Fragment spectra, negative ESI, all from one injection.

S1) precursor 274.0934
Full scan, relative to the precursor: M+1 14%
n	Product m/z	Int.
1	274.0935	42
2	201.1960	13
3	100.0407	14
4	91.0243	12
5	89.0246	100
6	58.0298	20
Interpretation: Main product ions: 100.0407 C4H6NO2-, 89.0246 C3H5O3-, 58.0298 C2H4NO-. Tentatively CC(O)=NC1C2OCC(O2)C(O)C1OC(C)C(=O)O (C11H17NO7, [M-H]-). Estimated probability 0.62. Elutes at 310 s. CE 77.
Structure candidates for C11H17NO7 [M-H]-, most likely first: 0.62 CC(O)=NC1C2OCC(O2)C(O)C1OC(C)C(=O)O; 0.06 CC(=O)NC1C2COC(O2)C(O)C1OC(C)C(=O)O; 0.32 something else

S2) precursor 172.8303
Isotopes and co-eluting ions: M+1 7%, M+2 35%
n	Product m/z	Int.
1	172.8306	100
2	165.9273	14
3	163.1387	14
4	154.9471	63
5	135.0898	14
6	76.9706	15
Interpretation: Reads as inorganic or metal-containing ion. Estimated probability 0.65. Elutes at 308 s. CE 77.

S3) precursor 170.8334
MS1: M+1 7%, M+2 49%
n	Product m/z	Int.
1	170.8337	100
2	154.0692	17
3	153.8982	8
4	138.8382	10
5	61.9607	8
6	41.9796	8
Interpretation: Reads as inorganic or metal-containing ion. Estimated probability 0.65. Elutes at 310 s. CE 77.

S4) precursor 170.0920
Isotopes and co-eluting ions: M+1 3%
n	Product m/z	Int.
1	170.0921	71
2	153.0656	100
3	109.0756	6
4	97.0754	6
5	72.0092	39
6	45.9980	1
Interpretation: Neutral losses: NH3 to 153.0656. Formula: undetermined. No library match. Elutes at 309 s. CE 77.

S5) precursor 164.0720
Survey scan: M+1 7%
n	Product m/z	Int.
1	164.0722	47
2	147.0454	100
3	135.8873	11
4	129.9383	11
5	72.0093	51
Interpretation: Neutral losses: NH3 to 147.0454. Fragments: 147.0454 C9H7O2-, 72.0093 C2H2NO2-. [M-H]- of C9H11NO2; a weak lead is Phenylalanine, NC(Cc1ccccc1)C(=O)O or something close to it. Estimated probability 0.52. Elutes at 311 s. CE 77.
Structure candidates for C9H11NO2 [M-H]-, most likely first: 0.41 Phenylalanine, NC(Cc1ccccc1)C(=O)O; 0.59 something else

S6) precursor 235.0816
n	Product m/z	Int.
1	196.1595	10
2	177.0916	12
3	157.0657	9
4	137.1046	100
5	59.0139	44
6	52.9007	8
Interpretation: Neutral losses: H3PO4 to 137.1046. Formula: undetermined. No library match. Elutes at 309 s. CE 77.

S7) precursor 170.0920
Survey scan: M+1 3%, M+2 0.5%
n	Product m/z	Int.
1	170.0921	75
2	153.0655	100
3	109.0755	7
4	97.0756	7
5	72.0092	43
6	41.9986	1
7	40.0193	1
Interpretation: Neutral losses: NH3 to 153.0655. Formula: undetermined. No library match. Elutes at 306 s. CE 77.

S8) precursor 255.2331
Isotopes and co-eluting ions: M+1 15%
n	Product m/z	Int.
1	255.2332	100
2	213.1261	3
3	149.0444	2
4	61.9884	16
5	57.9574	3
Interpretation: Tentative composition C16H31O2-. Elutes at 310 s. CE 77.

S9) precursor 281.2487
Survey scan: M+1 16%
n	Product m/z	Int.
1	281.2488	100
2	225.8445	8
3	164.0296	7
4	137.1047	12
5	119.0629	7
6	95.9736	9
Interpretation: Tentative composition C18H33O2-. Elutes at 308 s. CE 77.

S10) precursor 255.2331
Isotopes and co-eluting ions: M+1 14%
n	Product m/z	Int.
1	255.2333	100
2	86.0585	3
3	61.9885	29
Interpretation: Composition C16H31O2-; not identified further. A better scan would help confirm this. Elutes at 307 s. CE 77.

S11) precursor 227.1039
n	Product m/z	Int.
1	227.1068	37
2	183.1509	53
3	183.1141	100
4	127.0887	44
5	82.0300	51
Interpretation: Neutral losses: CO2 to 183.1141. Assigned ions: 183.1141 C9H15N2O2-, 127.0887 C6H11N2O-, 82.0300 C4H4NO-. Likely Pyroglutamylvaline, CC(C)C(NC(=O)C1CCC(=O)N1)C(=O)O or a close isomer (C10H16N2O4, [M-H]-). Class: Carboxylic acids and derivatives. Estimated probability 0.82. The spectrum may be mixed. Elutes at 306 s. CE 77.
Structure candidates for C10H16N2O4 [M-H]-, most likely first: 0.82 Pyroglutamylvaline, CC(C)C(NC(=O)C1CCC(=O)N1)C(=O)O; 0.04 2-[(5-oxopyrrolidine-2-carbonyl)amino]pentanoic acid, CCCC(NC(=O)C1CCC(=O)N1)C(=O)O; 0.14 something else

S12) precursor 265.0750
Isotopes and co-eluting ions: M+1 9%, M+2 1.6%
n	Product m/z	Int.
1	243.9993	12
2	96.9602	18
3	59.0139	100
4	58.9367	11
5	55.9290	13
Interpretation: Tentative composition C10H17O6S-. A better scan would help confirm this. Estimated probability 0.90. Elutes at 309 s. CE 77.

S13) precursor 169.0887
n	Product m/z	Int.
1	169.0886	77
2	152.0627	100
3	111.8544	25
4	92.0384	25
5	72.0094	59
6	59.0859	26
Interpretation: Neutral losses: NH3 to 152.0627. Formula: undetermined. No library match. The spectrum may be mixed. Elutes at 308 s. CE 77.

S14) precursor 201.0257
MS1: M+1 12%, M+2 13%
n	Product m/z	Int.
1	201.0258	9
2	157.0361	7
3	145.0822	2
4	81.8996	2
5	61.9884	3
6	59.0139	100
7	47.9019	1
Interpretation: Ranked ion formulas (unconfirmed): C5H13O4S2- 0.12. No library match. Elutes at 308 s. CE 77.

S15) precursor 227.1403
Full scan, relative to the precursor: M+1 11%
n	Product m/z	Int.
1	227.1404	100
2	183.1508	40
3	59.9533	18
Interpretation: Neutral losses: CO2 to 183.1508. Composition C11H19N2O3-; not identified further. A better scan would help confirm this. Estimated probability 0.96. Elutes at 311 s. CE 77.

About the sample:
Sample origin: Escherichia coli
Mass spectrometer: Thermo Orbitrap Exploris 240
This injection: dose: 4x MIC; strain: clinical isolate; time: 0 h; material: bacterial cell pellet
Project: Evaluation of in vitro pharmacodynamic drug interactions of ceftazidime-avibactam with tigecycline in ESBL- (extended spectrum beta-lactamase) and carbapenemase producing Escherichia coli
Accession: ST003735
